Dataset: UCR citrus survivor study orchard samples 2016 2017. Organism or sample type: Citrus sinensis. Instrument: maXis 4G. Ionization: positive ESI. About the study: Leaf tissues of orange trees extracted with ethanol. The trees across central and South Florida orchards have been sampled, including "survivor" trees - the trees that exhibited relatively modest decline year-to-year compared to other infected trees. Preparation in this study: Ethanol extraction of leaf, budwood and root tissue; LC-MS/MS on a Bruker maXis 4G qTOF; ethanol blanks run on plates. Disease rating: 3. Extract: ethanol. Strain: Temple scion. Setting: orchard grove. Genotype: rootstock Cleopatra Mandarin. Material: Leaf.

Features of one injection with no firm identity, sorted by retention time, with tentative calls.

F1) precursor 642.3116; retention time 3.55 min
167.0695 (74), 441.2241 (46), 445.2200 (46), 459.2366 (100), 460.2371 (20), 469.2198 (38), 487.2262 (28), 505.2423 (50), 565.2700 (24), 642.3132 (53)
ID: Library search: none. Formula: undetermined. Fragments with one fitting formula: 167.0695 C9H11O3+.

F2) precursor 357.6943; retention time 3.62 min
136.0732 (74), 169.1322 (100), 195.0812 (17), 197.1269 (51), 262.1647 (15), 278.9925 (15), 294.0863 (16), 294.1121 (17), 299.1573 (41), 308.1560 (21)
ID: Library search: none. Formula: undetermined.

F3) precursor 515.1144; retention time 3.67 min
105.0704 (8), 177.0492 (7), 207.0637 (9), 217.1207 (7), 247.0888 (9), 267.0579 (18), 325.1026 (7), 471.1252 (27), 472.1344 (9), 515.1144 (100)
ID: Best ion formula, uncertain: C23H24NaO12+. Another ion of the same compound would help confirm this.

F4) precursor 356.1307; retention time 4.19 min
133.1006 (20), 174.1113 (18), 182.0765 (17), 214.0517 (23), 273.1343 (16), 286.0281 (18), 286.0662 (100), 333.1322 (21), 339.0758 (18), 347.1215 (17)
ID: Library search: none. Ranked ion formulas (unconfirmed): C16H21F2N3O2P+ 0.63. If right, neutral C16H20F2N3O2P, [M+H]+. Fragments with one fitting formula: 133.1006 C10H13+.

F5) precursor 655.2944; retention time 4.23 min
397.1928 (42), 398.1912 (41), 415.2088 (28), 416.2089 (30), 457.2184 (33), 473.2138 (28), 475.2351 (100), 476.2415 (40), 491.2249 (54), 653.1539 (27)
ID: Best ion formula, uncertain: C32H47O14+. This scan alone may not settle the call.

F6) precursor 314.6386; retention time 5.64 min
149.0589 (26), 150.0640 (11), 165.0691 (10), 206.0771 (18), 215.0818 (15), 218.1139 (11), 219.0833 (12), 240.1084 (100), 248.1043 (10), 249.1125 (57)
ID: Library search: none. Formula: undetermined.

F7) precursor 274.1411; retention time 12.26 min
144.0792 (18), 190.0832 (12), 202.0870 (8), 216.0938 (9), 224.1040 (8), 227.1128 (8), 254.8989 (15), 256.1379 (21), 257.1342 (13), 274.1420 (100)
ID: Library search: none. Formula: undetermined. Fragments with one fitting formula: 144.0792 C10H10N+.

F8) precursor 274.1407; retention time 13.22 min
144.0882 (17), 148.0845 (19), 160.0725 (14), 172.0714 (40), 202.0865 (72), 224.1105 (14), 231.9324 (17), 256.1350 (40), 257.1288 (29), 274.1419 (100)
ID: Best ion formula, uncertain: C16H20NO3+. This scan alone may not settle the call.
